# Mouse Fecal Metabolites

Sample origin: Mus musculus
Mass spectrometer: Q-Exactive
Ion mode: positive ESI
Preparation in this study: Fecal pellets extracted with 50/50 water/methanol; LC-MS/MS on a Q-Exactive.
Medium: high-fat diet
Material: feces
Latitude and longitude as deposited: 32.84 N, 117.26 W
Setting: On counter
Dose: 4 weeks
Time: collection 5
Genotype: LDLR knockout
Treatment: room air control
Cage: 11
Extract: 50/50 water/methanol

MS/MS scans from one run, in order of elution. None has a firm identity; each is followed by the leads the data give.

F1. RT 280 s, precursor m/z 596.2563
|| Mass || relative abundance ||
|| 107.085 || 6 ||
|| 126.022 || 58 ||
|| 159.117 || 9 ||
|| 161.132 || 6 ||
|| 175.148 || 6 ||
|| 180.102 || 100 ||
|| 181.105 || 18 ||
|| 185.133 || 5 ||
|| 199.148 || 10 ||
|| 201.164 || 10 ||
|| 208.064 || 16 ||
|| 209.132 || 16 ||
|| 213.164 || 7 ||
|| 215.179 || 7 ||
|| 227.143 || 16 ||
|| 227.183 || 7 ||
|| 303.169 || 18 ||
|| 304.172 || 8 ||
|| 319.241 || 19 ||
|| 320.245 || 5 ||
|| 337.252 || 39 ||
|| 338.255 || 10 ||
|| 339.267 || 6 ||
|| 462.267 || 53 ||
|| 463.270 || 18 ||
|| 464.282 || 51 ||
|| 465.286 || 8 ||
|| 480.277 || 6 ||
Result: Tentatively 3-Sulfocholyltaurine, CC(CCC(=O)NCCS(=O)(=O)O)C1CCC2C3C(O)CC4CC(OS(=O)(=O)O)CCC4(C)C3CC(O)C12C or a related isomer (C26H45NO10S2, [M+H]+). Likely class: Steroids and steroid derivatives. (p = 0.52).
Annotated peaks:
480.277 C22H42NO10+ (loss of C4H4S2)
339.267 C24H35O+
337.252 C24H33O+
319.241 C24H31+
227.183 C14H27S+
227.143 C16H19O+
215.179 C16H23+
213.164 C16H21+
209.132 C16H17+
208.064 C7H14NO4S+
201.164 C15H21+
199.148 C15H19+
185.133 C14H17+
180.102 C10H14NO2+
175.148 C13H19+
161.132 C12H17+
159.117 C12H15+
126.022 C2H8NO3S+
107.085 C8H11+
Possible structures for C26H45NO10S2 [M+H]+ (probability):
3-Sulfocholyltaurine, CC(CCC(=O)NCCS(=O)(=O)O)C1CCC2C3C(O)CC4CC(OS(=O)(=O)O)CCC4(C)C3CC(O)C12C, p=0.18
CC(CCC(=O)NCCS(=O)(=O)O)C1CCC2C3C(OS(=O)(=O)O)CC4CC(O)CCC4(C)C3CC(O)C12C, p=0.09
CC(CCC(=O)NCCS(=O)(=O)O)C1CCC2C3C(OS(=O)(=O)O)C(O)C4CC(O)CCC4(C)C3CCC12C, p=0.05
something else, p=0.68

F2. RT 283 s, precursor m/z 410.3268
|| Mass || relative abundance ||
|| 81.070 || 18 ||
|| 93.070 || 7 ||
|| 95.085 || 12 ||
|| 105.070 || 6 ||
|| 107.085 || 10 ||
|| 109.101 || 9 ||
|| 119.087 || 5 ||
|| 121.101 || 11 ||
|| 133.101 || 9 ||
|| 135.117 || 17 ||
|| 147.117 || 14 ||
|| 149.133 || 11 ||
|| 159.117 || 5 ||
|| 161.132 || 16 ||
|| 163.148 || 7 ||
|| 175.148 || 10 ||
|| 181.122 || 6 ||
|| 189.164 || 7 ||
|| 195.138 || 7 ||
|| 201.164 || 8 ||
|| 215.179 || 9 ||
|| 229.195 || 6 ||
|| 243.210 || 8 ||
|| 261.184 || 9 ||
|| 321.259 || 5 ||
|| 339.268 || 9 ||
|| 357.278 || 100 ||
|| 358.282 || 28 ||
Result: Likely Deoxycholic acid, CC(CCC(=O)O)C1CCC2C3CCC4CC(O)CCC4(C)C3CC(O)C12C or a close isomer (C24H40O4, [M+NH4]+). (p = 0.84).
Annotated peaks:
357.278 C24H37O2+ (loss of 2 H2O + NH3)
339.268 C24H35O+ (loss of H9NO3)
321.259 C24H33+ (loss of H11NO4)
215.179 C16H23+ (loss of C8H21NO4)
201.164 C15H21+
195.138 C12H19O2+
189.164 C14H21+
181.122 C11H17O2+
175.148 C13H19+
163.148 C12H19+
161.132 C12H17+
159.117 C12H15+
149.133 C11H17+
147.117 C11H15+
135.117 C10H15+
133.101 C10H13+
121.101 C9H13+
119.087 C9H11+
109.101 C8H13+
107.085 C8H11+
105.070 C8H9+
95.085 C7H11+
93.070 C7H9+
81.070 C6H9+
Possible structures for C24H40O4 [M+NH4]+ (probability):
Deoxycholic acid, CC(CCC(=O)O)C1CCC2C3CCC4CC(O)CCC4(C)C3CC(O)C12C, p=0.41
Hyodeoxycholic acid, CC(CCC(=O)O)C1CCC2C3CC(O)C4CC(O)CCC4(C)C3CCC12C, p=0.08
ChenoDeoxyCholic acid, CC(CCC(=O)O)C1CCC2C3C(O)CC4CC(O)CCC4(C)C3CCC12C, p=0.08
CC(CCC(=O)O)C1CCC2C3CCC4CC(O)CCC4(C)C3C(O)CC12C, p=0.04
11beta,12beta-Dihydroxy-5beta-cholan-24-oic Acid, CC(CCC(=O)O)C1CCC2C3CCC4CCCCC4(C)C3C(O)C(O)C12C, p=0.04
something else, p=0.35

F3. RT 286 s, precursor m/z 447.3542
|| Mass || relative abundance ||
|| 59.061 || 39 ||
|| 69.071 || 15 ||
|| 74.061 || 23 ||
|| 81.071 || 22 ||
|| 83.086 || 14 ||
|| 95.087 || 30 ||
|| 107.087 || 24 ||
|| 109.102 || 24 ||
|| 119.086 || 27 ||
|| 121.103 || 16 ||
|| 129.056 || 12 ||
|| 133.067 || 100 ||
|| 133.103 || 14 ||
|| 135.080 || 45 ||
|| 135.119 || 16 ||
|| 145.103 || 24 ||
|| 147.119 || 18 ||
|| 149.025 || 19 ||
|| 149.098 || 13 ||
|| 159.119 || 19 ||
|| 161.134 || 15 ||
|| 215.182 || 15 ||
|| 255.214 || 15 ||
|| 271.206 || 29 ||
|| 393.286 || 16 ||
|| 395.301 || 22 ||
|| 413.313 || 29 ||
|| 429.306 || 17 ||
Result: Fragments with one fitting formula: 119.086 C9H11+, 109.102 C8H13+, 107.087 C8H11+, 95.087 C7H11+, 83.086 C6H11+, 81.071 C6H9+, 74.061 C3H8NO+, 69.071 C5H9+, 59.061 C2H7N2+.

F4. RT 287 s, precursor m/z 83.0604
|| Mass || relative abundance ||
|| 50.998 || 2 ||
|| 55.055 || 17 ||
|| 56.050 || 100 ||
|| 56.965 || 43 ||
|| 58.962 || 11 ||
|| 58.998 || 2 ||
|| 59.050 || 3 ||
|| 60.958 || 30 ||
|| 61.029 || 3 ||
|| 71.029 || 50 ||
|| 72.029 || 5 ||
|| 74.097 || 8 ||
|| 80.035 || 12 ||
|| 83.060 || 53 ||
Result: Composition C4H7N2+; not identified further. This scan alone may not settle the call.

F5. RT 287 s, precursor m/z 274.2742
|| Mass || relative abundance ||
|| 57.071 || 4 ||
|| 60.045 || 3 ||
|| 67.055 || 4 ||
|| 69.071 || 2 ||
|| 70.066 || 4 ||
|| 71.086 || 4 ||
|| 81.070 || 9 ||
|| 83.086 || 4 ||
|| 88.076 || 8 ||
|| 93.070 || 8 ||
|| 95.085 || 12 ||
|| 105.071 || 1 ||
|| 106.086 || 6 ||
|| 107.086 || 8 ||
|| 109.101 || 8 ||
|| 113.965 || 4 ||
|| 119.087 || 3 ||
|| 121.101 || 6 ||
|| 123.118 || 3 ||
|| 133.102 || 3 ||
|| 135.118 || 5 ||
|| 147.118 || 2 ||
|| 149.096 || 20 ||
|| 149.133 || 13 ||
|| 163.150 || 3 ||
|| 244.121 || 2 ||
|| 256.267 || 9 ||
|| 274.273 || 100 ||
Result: Tentative composition C16H36NO2+. (p = 0.84).
Annotated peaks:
274.273 C16H36NO2+ (precursor)
149.133 C11H17+ (loss of C5H19NO2)
123.118 C9H15+ (loss of C7H21NO2)
121.101 C9H13+ (loss of C7H23NO2)
109.101 C8H13+ (loss of C8H23NO2)
107.086 C8H11+ (loss of C8H25NO2)
106.086 C4H12NO2+ (loss of C12H24)
95.085 C7H11+ (loss of C9H25NO2)
93.070 C7H9+ (loss of C9H27NO2)
88.076 C4H10NO+ (loss of C12H26O)
83.086 C6H11+ (loss of C10H25NO2)
81.070 C6H9+ (loss of C10H27NO2)
71.086 C5H11+
70.066 C4H8N+
69.071 C5H9+
67.055 C5H7+
60.045 C2H6NO+
57.071 C4H9+
Possible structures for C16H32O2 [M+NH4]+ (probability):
Palmitic acid, CCCCCCCCCCCCCCCC(=O)O, p=0.28
something else, p=0.72

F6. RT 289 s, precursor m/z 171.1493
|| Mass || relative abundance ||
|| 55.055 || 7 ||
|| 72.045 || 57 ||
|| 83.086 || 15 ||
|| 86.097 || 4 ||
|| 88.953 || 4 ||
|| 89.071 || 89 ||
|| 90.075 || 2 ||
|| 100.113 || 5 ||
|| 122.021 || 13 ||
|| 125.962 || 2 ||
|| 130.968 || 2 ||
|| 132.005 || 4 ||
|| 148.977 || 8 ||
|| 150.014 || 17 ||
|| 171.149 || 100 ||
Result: [M+H]+ of C9H18N2O; best candidate, uncertain: 3-Cyclohexyl-1,1-dimethylurea, CN(C)C(=O)NC1CCCCC1. (p = 0.63).
Annotated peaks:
171.149 C9H19N2O+ (precursor)
100.113 C6H14N+ (loss of C3H5NO)
89.071 C3H9N2O+ (loss of C6H10)
86.097 C5H12N+ (loss of C4H7NO)
83.086 C6H11+ (loss of C3H8N2O)
72.045 C3H6NO+ (loss of C6H13N)
55.055 C4H7+ (loss of C5H12N2O)
Possible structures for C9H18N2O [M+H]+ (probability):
3-Cyclohexyl-1,1-dimethylurea, CN(C)C(=O)NC1CCCCC1, p=0.63
something else, p=0.37

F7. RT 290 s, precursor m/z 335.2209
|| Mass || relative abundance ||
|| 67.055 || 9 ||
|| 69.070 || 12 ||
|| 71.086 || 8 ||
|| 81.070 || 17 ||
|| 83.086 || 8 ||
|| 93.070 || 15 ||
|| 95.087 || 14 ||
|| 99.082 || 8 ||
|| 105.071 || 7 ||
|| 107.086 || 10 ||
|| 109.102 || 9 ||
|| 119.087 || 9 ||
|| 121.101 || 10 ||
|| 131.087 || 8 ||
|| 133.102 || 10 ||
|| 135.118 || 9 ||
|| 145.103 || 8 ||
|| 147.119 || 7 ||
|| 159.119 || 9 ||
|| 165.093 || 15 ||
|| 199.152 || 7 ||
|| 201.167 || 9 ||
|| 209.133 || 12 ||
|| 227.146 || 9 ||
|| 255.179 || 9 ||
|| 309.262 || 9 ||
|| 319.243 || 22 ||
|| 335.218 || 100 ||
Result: Fragments with one fitting formula: 133.102 C10H13+, 121.101 C9H13+, 109.102 C8H13+, 107.086 C8H11+, 105.071 C8H9+, 99.082 C6H11O+, 95.087 C7H11+, 93.070 C7H9+, 83.086 C6H11+, 81.070 C6H9+, 71.086 C5H11+, 69.070 C5H9+, 67.055 C5H7+.

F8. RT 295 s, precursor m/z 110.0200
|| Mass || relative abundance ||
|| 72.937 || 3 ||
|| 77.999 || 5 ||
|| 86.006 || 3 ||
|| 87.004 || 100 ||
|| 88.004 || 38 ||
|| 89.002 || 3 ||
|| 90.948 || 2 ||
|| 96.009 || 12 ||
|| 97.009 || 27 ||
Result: Reads as magnesium adduct ion (MgC2H4N3O+). This scan alone may not settle the call. (p = 0.89)

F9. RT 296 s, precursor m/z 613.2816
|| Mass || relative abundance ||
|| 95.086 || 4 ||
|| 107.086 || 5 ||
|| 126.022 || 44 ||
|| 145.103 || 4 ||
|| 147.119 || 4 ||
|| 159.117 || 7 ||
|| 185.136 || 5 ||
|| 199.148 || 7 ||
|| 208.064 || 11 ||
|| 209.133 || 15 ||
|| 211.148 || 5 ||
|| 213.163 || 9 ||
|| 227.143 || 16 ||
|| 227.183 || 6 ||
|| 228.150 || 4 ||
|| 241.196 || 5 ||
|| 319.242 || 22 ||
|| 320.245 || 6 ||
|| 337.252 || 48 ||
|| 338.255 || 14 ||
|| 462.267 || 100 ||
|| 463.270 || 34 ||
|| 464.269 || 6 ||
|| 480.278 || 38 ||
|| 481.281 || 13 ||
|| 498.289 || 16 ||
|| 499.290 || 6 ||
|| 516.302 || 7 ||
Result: Tentatively 3-Sulfocholyltaurine, CC(CCC(=O)NCCS(=O)(=O)O)C1CCC2C3C(O)CC4CC(OS(=O)(=O)O)CCC4(C)C3CC(O)C12C or a related isomer (C26H45NO10S2, [M+NH4]+). (p = 0.52).
Annotated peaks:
516.302 C26H46NO7S+ (loss of H3NO3S)
498.289 C23H48NO6S2+ (loss of C3HNO4)
241.196 C18H25+
227.183 C14H27S+
227.143 C16H19O+
213.163 C16H21+
211.148 C16H19+
208.064 C7H14NO4S+
199.148 C15H19+
185.136 C11H21S+
159.117 C12H15+
147.119 C8H19S+
126.022 C2H8NO3S+
107.086 C8H11+
Possible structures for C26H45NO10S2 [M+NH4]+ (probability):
3-Sulfocholyltaurine, CC(CCC(=O)NCCS(=O)(=O)O)C1CCC2C3C(O)CC4CC(OS(=O)(=O)O)CCC4(C)C3CC(O)C12C, p=0.28
CC(CCC(=O)NCCS(=O)(=O)O)C1CCC2C3C(OS(=O)(=O)O)CC4CC(O)CCC4(C)C3CC(O)C12C, p=0.14
CC(CCC(=O)NCCS(=O)(=O)O)C1CCC2C3C(O)CC4CC(O)CCC4(C)C3CC(OS(=O)(=O)O)C12C (in silico), p=0.03
something else, p=0.55

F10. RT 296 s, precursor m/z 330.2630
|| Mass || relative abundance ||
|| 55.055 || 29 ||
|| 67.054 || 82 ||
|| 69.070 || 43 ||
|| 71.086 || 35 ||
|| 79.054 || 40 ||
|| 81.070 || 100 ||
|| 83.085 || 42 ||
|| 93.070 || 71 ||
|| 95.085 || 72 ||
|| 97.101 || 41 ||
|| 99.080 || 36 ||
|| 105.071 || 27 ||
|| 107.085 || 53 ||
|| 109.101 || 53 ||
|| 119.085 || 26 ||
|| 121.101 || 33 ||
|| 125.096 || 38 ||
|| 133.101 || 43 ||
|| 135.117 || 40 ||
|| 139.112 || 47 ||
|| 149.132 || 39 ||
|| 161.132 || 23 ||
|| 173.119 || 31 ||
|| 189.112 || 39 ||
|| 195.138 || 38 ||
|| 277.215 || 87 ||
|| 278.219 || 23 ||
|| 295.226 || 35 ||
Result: Composition C18H36NO4+; not identified further. This scan alone may not settle the call. (p = 0.98).
Annotated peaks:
295.226 C18H31O3+ (loss of H2O + NH3)
277.215 C18H29O2+ (loss of 2 H2O + NH3)
189.112 C9H17O4+ (loss of C9H19N)
161.132 C12H17+ (loss of C6H19NO4)
149.132 C11H17+ (loss of C7H19NO4)
139.112 C9H15O+ (loss of C9H21NO3)
135.117 C10H15+ (loss of C8H21NO4)
133.101 C10H13+ (loss of C8H23NO4)
125.096 C8H13O+
121.101 C9H13+
119.085 C9H11+
109.101 C8H13+
107.085 C8H11+
105.071 C8H9+
99.080 C6H11O+
97.101 C7H13+
95.085 C7H11+
93.070 C7H9+
83.085 C6H11+
81.070 C6H9+
79.054 C6H7+
71.086 C5H11+
69.070 C5H9+
67.054 C5H7+
55.055 C4H7+

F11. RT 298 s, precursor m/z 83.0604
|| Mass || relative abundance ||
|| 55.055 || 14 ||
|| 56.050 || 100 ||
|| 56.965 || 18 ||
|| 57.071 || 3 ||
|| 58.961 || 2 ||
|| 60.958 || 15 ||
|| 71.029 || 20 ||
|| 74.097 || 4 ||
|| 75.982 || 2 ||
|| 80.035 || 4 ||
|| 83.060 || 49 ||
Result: [M+H]+ of C4H6N2; best candidate, uncertain: Fomepizole, Cc1cn[nH]c1. (p = 0.67).
Annotated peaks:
83.060 C4H7N2+ (precursor)
56.050 C3H6N+ (loss of HCN)
Possible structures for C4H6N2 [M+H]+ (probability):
Fomepizole, Cc1cn[nH]c1, p=0.67
4-methylimidazole, Cc1cnc[nH]1, p=0.07
something else, p=0.26

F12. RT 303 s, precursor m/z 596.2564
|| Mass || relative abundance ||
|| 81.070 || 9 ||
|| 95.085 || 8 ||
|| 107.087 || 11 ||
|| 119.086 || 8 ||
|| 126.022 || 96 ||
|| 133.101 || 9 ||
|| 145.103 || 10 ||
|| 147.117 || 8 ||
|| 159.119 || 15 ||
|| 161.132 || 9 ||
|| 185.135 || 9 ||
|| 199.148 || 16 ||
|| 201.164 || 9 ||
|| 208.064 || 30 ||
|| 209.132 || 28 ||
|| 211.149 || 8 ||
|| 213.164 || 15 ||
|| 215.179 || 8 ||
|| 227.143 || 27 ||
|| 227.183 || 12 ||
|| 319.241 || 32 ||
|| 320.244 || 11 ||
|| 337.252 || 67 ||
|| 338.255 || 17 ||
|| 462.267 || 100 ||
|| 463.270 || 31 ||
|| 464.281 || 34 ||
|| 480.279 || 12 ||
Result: Tentatively 3-Sulfocholyltaurine, CC(CCC(=O)NCCS(=O)(=O)O)C1CCC2C3C(O)CC4CC(OS(=O)(=O)O)CCC4(C)C3CC(O)C12C or a related isomer (C26H45NO10S2, [M+H]+). Likely class: Steroids and steroid derivatives. (p = 0.52).
Annotated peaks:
337.252 C24H33O+
319.241 C24H31+
227.183 C14H27S+
227.143 C16H19O+
215.179 C16H23+
213.164 C16H21+
211.149 C16H19+
209.132 C16H17+
208.064 C7H14NO4S+
201.164 C15H21+
199.148 C15H19+
185.135 C11H21S+
161.132 C12H17+
159.119 C9H19S+
147.117 C11H15+
133.101 C10H13+
126.022 C2H8NO3S+
119.086 C9H11+
107.087 C8H11+
95.085 C7H11+
81.070 C6H9+
Possible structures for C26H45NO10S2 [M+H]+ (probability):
3-Sulfocholyltaurine, CC(CCC(=O)NCCS(=O)(=O)O)C1CCC2C3C(O)CC4CC(OS(=O)(=O)O)CCC4(C)C3CC(O)C12C, p=0.18
CC(CCC(=O)NCCS(=O)(=O)O)C1CCC2C3C(OS(=O)(=O)O)CC4CC(O)CCC4(C)C3CC(O)C12C, p=0.09
CC(CCC(=O)NCCS(=O)(=O)O)C1CCC2C3C(OS(=O)(=O)O)C(O)C4CC(O)CCC4(C)C3CCC12C, p=0.05
something else, p=0.68

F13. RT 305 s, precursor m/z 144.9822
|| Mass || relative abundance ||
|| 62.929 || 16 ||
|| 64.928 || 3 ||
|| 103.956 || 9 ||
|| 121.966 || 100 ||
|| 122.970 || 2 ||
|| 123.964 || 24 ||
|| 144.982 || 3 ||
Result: Likely inorganic or metal-containing ion. (p = 0.80)

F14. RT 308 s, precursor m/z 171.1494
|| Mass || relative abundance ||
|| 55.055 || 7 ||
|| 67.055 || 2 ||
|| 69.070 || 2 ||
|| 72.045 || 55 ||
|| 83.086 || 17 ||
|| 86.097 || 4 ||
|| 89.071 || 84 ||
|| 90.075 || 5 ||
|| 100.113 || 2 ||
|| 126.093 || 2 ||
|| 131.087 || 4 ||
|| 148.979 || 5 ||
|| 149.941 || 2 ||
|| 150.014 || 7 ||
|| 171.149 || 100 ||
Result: Ion C9H19N2O+, likely [M+H]+ of C9H18N2O; structure open. (p = 0.88).
Annotated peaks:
171.149 C9H19N2O+ (precursor)
89.071 C3H9N2O+ (loss of C6H10)
86.097 C5H12N+ (loss of C4H7NO)
83.086 C6H11+ (loss of C3H8N2O)
72.045 C3H6NO+ (loss of C6H13N)
55.055 C4H7+ (loss of C5H12N2O)
Possible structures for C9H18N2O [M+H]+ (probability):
3-Cyclohexyl-1,1-dimethylurea, CN(C)C(=O)NC1CCCCC1, p=0.16
something else, p=0.84

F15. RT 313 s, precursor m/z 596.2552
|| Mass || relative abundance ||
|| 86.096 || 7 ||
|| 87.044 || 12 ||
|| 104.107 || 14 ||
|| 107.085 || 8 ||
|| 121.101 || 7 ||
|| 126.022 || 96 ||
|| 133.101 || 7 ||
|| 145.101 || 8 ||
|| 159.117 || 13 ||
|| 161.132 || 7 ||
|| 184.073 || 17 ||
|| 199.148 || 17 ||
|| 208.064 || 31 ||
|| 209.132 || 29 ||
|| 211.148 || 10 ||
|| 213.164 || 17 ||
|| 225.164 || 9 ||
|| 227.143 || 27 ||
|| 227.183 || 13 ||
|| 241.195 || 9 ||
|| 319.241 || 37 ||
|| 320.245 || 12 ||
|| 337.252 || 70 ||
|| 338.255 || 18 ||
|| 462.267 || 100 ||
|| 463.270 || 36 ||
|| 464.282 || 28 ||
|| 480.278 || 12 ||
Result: Tentatively 3-Sulfocholyltaurine, CC(CCC(=O)NCCS(=O)(=O)O)C1CCC2C3C(O)CC4CC(OS(=O)(=O)O)CCC4(C)C3CC(O)C12C or a related isomer (C26H45NO10S2, [M+H]+). (p = 0.52).
Annotated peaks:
464.282 C22H42NO9+ (loss of C4H4OS2)
337.252 C24H33O+
319.241 C24H31+
241.195 C18H25+
227.183 C14H27S+
227.143 C16H19O+
225.164 C17H21+
213.164 C16H21+
211.148 C16H19+
209.132 C16H17+
208.064 C7H14NO4S+
199.148 C15H19+
161.132 C12H17+
159.117 C12H15+
145.101 C11H13+
133.101 C10H13+
126.022 C2H8NO3S+
121.101 C9H13+
107.085 C8H11+
104.107 C5H14NO+
87.044 C4H7O2+
86.096 C5H12N+
Possible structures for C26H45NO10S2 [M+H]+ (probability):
3-Sulfocholyltaurine, CC(CCC(=O)NCCS(=O)(=O)O)C1CCC2C3C(O)CC4CC(OS(=O)(=O)O)CCC4(C)C3CC(O)C12C, p=0.40
CC(CCC(=O)NCCS(=O)(=O)O)C1CCC2C3C(OS(=O)(=O)O)CC4CC(O)CCC4(C)C3CC(O)C12C, p=0.13
CC(CCC(=O)NCCS(=O)(=O)O)C1CCC2C3C(OS(=O)(=O)O)C(O)C4CC(O)CCC4(C)C3CCC12C, p=0.06
something else, p=0.41

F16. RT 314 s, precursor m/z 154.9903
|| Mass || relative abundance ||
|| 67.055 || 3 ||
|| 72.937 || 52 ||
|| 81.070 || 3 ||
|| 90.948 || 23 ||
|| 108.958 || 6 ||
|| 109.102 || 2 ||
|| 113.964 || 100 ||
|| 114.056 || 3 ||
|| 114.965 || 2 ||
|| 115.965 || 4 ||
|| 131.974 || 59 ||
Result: Likely inorganic or metal-containing ion. (p = 0.80)

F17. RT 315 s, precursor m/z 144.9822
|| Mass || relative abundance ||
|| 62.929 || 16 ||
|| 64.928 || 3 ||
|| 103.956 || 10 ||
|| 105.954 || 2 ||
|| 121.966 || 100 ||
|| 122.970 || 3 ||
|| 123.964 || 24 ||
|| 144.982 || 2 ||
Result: Likely inorganic or metal-containing ion. (p = 0.80)

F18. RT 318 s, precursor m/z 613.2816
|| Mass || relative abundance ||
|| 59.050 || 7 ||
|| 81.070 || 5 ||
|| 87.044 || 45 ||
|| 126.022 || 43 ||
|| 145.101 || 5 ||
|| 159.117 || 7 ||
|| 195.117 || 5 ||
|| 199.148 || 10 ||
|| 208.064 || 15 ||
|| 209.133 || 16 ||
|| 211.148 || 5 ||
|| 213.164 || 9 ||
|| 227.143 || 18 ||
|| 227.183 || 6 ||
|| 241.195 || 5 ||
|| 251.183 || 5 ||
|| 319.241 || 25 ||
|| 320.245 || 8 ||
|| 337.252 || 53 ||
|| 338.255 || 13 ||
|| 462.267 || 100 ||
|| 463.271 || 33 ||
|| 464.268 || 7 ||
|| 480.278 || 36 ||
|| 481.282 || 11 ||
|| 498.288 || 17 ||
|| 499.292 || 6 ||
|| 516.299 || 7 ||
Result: Tentative composition C26H49N2O10S2+. (p = 0.69).
Annotated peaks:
516.299 C26H46NO7S+ (loss of H3NO3S)
498.288 C23H48NO6S2+ (loss of C3HNO4)
251.183 C16H27S+
241.195 C18H25+
227.183 C14H27S+
227.143 C16H19O+
213.164 C16H21+
211.148 C16H19+
208.064 C7H14NO4S+
199.148 C15H19+
159.117 C12H15+
145.101 C11H13+
126.022 C2H8NO3S+
87.044 C4H7O2+
81.070 C6H9+
59.050 C3H7O+
Possible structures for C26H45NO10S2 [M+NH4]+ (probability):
3-Sulfocholyltaurine, CC(CCC(=O)NCCS(=O)(=O)O)C1CCC2C3C(O)CC4CC(OS(=O)(=O)O)CCC4(C)C3CC(O)C12C, p=0.17
CC(CCC(=O)NCCS(=O)(=O)O)C1CCC2C3C(OS(=O)(=O)O)C(O)C4CC(O)CCC4(C)C3CCC12C, p=0.05
CC(CCC(=O)NCCS(=O)(=O)O)C1CCC2C3C(OS(=O)(=O)O)CC4CC(O)CCC4(C)C3CC(O)C12C, p=0.05
something else, p=0.73

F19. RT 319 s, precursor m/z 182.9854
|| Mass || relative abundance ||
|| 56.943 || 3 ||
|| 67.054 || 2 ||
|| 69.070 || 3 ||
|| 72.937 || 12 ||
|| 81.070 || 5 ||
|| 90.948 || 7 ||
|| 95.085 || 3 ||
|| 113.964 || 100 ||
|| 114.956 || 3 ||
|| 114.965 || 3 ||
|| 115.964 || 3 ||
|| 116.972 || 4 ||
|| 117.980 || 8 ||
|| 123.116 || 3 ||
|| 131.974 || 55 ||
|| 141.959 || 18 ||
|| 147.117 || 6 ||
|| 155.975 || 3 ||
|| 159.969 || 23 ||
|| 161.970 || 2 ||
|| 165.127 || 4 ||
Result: Likely inorganic or metal-containing ion. (p = 0.80)
